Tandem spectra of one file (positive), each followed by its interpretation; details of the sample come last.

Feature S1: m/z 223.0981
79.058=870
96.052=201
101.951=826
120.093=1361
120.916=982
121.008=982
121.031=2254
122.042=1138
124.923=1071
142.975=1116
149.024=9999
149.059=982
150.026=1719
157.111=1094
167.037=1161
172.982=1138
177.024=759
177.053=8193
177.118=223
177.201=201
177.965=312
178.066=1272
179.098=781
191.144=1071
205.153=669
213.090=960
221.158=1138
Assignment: [M+H]+ of C12H14O4; best candidate, uncertain: Diethyl phthalate, CCOC(=O)c1ccccc1C(=O)OCC. This scan alone may not settle the call. Estimated probability 0.52. RT = 291 s.
Possible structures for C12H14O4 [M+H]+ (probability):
Diethyl phthalate, CCOC(=O)c1ccccc1C(=O)OCC 0.52
Monobutyl phthalate, CCCCOC(=O)c1ccccc1C(=O)O 0.07
other 0.41
Peak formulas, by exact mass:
177.053 = C10H9O3+
149.059 = C9H9O2+
149.024 = C8H5O3+

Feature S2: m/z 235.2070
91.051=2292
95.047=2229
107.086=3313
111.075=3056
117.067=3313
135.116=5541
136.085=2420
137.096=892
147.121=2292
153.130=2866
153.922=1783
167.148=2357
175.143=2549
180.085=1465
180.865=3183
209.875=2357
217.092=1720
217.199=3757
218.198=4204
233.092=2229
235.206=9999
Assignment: Best ion formula, uncertain: C16H27O+. This scan alone may not settle the call. Some main peaks are unassigned, so the spectrum may be mixed. RT = 358 s

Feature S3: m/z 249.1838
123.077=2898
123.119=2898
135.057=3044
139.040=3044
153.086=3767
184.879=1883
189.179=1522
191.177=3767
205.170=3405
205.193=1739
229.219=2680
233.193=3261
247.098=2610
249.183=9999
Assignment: Best ion formula, uncertain: C14H26NaO2+. This ion alone may not settle the call. Some main peaks are unassigned, so the spectrum may be mixed. RT = 404 s

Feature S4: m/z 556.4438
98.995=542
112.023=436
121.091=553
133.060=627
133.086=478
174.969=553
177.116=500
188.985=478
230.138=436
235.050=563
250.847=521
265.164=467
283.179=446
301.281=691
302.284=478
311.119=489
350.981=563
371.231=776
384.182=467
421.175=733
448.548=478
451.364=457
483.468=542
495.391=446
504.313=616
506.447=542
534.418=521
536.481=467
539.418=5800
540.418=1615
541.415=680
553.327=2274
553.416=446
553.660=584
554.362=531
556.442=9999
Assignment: Best ion formula, uncertain: C28H62NO9+. This ion alone may not settle the call. RT = 407 s

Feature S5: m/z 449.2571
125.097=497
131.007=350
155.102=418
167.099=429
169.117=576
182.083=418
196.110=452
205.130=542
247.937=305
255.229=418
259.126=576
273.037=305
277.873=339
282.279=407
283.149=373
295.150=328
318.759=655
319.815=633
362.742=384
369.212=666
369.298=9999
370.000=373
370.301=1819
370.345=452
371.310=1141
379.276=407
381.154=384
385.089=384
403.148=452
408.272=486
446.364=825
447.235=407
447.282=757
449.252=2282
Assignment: Likely 2-[2-(2-tetradecoxyethoxy)ethoxy]ethyl hydrogen sulfate, CCCCCCCCCCCCCCOCCOCCOCCOS(=O)(=O)O or a close isomer (C20H42O7S, [M+Na]+). Class: Organic sulfuric acids and derivatives. This scan alone may not settle the call. Estimated probability 0.74. RT = 430 s.
Possible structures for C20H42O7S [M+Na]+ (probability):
2-[2-(2-tetradecoxyethoxy)ethoxy]ethyl hydrogen sulfate, CCCCCCCCCCCCCCOCCOCCOCCOS(=O)(=O)O 0.74
other 0.26
Peak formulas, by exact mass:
449.252 = precursor
369.298 = C20H42NaO4+
125.097 = C8H13O+

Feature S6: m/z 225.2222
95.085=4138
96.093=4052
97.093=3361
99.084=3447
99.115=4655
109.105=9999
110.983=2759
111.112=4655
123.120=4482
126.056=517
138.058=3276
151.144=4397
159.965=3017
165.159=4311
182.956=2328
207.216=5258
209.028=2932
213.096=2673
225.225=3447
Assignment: Best ion formula, uncertain: C15H29O+. This scan alone may not settle the call. Some main peaks are unassigned, so the spectrum may be mixed. RT = 450 s

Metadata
Source: Homo sapiens
Acquired on: maXis
Preparation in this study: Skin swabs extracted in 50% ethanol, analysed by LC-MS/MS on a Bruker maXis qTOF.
Sample: time: day 5; material: facial skin swab
Project: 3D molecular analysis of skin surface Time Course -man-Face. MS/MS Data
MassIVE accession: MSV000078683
